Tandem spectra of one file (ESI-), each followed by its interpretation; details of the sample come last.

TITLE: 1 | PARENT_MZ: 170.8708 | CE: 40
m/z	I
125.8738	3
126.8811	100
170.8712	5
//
Likely inorganic or metal-containing ion. Estimated probability 0.65. Eluted at 2.9 min.

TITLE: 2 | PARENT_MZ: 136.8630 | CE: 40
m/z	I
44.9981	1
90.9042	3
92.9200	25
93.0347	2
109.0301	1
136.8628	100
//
Likely inorganic or metal-containing ion. Estimated probability 0.80. Eluted at 2.8 min.

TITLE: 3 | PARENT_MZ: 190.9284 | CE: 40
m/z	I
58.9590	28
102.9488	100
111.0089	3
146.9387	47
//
Likely inorganic or metal-containing ion. Estimated probability 0.80. Eluted at 2.9 min.

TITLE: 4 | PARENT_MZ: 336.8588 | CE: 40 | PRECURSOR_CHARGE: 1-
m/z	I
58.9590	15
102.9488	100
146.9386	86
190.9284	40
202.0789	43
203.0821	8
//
Likely inorganic or metal-containing ion. Estimated probability 0.80. Eluted at 2.9 min.

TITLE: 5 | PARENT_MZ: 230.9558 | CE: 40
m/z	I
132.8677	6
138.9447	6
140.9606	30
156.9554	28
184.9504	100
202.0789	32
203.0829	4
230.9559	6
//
Likely inorganic or metal-containing ion. Estimated probability 0.80. Eluted at 2.9 min.

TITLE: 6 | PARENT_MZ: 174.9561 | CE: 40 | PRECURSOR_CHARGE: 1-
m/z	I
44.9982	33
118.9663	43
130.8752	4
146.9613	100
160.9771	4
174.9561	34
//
Probably not a sample metabolite as such: calcium adduct ion, CaC3H3O6-. Estimated probability 0.89. Eluted at 2.9 min.

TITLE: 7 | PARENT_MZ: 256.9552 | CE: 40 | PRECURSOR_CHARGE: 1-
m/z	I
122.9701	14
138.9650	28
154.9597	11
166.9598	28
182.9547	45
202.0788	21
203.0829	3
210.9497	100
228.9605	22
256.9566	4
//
Likely inorganic or metal-containing ion. Estimated probability 0.80. Eluted at 2.9 min.

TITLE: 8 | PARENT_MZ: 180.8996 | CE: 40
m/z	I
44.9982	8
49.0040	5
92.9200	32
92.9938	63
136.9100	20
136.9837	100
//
Likely inorganic or metal-containing ion. This scan alone may not settle the call. Estimated probability 0.78. The spectrum may be mixed. Eluted at 2.9 min.

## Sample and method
Instrument: Thermo Orbitrap Exploris 240
Preparation in this study: Frozen ground tissue extracted with biphasic MTBE/water/acetonitrile; aqueous phase analysed by HILIC ( BEH) on Orbitrap Exploris 240, negative mode; MS/MS on pooled samples.
Study design: Gastrolobium bilobum plants were studied to find the biosynthetic pathway leading to fluoroacetate. Plants were grown with or without sodium fluoride or fed 13C-labelled precursors, and different tissues were extracted and analysed by untargeted HILIC LC-MS.
Run type: pooled QC
Sample: treatment factor: No Treatment; chromatography: HILIC; Acquity BEH (50 mm length × 2.1 mm i.d. 1.7 µm particle size); material: Plant
Title: Untargeted analysis of Gastrolobium bilobum
Accession: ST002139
